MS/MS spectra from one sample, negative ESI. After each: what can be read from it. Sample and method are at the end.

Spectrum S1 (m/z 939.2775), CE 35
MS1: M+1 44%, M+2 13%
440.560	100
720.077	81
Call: Best ion formula, uncertain: C42H51O24-. This scan alone may not settle the call. Some main peaks are unassigned, so the spectrum may be mixed. Retention 45.6 min.

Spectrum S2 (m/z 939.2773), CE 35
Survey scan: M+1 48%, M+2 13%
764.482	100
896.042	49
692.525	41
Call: Best ion formula, uncertain: C42H51O24-. This scan alone may not settle the call. Some main peaks are unassigned, so the spectrum may be mixed. Retention 45.7 min.

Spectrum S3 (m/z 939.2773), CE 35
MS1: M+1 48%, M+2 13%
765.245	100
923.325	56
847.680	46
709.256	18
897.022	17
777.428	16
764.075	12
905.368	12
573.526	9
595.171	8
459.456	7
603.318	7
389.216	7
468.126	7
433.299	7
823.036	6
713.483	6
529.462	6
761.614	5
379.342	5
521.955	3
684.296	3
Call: Best ion formula, uncertain: C42H51O24-. This scan alone may not settle the call. Some main peaks are unassigned, so the spectrum may be mixed. Retention 45.7 min.

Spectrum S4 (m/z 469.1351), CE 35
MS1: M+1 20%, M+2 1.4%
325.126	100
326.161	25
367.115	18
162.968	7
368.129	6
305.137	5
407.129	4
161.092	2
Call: Composition C21H25O12-; not identified further. This scan alone may not settle the call. Retention 45.7 min.

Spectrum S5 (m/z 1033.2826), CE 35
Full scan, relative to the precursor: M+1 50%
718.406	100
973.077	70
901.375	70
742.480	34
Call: Best ion formula, uncertain: C47H53O26-. This scan alone may not settle the call. Some main peaks are unassigned, so the spectrum may be mixed. Retention 45.8 min.

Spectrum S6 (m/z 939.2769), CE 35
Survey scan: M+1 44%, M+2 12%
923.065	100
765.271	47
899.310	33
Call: Best ion formula, uncertain: C42H51O24-. This scan alone may not settle the call. Some main peaks are unassigned, so the spectrum may be mixed. Retention 45.8 min.

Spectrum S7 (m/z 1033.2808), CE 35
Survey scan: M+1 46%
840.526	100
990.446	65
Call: Best ion formula, uncertain: C47H53O26-. This scan alone may not settle the call. Some main peaks are unassigned, so the spectrum may be mixed. Retention 45.8 min.

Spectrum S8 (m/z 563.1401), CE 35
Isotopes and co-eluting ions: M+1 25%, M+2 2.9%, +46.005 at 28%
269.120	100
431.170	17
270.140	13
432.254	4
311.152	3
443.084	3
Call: Composition C26H27O14-; not identified further. This scan alone may not settle the call. Retention 45.9 min.

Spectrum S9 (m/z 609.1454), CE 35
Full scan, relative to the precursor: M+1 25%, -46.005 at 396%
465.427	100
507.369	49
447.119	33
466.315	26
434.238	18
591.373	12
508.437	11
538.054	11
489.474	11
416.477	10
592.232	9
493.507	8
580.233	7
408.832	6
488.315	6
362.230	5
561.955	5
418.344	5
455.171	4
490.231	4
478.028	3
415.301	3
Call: Best ion formula, uncertain: C27H29O16-. Some main peaks are unassigned, so the spectrum may be mixed. Retention 46.1 min.

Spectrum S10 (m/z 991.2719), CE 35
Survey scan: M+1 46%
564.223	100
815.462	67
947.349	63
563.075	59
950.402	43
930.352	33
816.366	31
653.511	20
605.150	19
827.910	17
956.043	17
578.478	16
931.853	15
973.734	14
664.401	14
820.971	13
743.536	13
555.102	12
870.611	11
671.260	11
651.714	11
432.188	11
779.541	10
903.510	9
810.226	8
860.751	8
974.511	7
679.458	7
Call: Best ion formula, uncertain: C45H51O25-. Some main peaks are unassigned, so the spectrum may be mixed. Retention 46.3 min.

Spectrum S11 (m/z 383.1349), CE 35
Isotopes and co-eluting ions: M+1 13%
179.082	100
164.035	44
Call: Best ion formula, uncertain: C18H23O9-. This scan alone may not settle the call. Some main peaks are unassigned, so the spectrum may be mixed. Retention 46.4 min.

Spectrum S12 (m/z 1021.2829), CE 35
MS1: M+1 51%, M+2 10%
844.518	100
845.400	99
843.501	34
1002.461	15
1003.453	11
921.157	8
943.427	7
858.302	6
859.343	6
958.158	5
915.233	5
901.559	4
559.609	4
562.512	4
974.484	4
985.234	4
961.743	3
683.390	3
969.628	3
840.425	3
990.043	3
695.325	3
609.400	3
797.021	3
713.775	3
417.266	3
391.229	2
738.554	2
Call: Best ion formula, uncertain: C46H53O26-. Some main peaks are unassigned, so the spectrum may be mixed. Retention 46.4 min.

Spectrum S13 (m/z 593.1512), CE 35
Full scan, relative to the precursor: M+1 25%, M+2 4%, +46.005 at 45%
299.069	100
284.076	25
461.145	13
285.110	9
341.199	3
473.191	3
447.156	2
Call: Best ion formula, uncertain: C27H29O15-. This scan alone may not settle the call. Retention 46.5 min.

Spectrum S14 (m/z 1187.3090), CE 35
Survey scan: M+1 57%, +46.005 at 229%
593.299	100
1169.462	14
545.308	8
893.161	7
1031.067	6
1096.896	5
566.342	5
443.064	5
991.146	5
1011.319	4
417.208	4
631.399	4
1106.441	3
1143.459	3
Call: Best ion formula, uncertain: C54H59O30-. Some main peaks are unassigned, so the spectrum may be mixed. Retention 46.6 min.

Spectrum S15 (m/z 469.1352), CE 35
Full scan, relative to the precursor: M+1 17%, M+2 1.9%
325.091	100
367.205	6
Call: Best ion formula, uncertain: C21H25O12-. This scan alone may not settle the call. Retention 46.7 min.

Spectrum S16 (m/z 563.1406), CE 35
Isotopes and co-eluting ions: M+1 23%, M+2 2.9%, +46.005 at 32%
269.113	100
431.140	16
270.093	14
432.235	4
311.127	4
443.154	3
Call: Composition C26H27O14-; not identified further. This scan alone may not settle the call. Some main peaks are unassigned, so the spectrum may be mixed. Retention 46.7 min.

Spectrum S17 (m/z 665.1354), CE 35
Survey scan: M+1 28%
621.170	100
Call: Best ion formula, uncertain: C29H29O18-. This scan alone may not settle the call. Some main peaks are unassigned, so the spectrum may be mixed. Retention 46.7 min.

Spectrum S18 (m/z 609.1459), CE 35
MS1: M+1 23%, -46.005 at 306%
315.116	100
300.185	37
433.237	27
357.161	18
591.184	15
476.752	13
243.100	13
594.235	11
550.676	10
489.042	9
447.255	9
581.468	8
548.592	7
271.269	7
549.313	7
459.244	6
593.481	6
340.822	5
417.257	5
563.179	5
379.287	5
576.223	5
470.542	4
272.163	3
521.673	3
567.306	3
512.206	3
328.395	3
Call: Best ion formula, uncertain: C27H29O16-. This scan alone may not settle the call. Some main peaks are unassigned, so the spectrum may be mixed. Retention 46.7 min.

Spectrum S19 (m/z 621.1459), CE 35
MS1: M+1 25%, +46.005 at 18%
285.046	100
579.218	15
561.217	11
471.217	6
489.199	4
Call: Best ion formula, uncertain: C28H29O16-. Estimated probability 0.56. Retention 46.8 min.
Annotated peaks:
285.046: C8H13O11-

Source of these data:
Listed for the study as a whole: Petroselinum crispum, blank sample
Instrument: LTQ-FT (Thermo Fisher Scientific)
This injection: organism: Petroselinum crispum; tissue: shoot; treatment: greenhouse grown, 15N labeled
Data set: LC-MS analysis of parsley
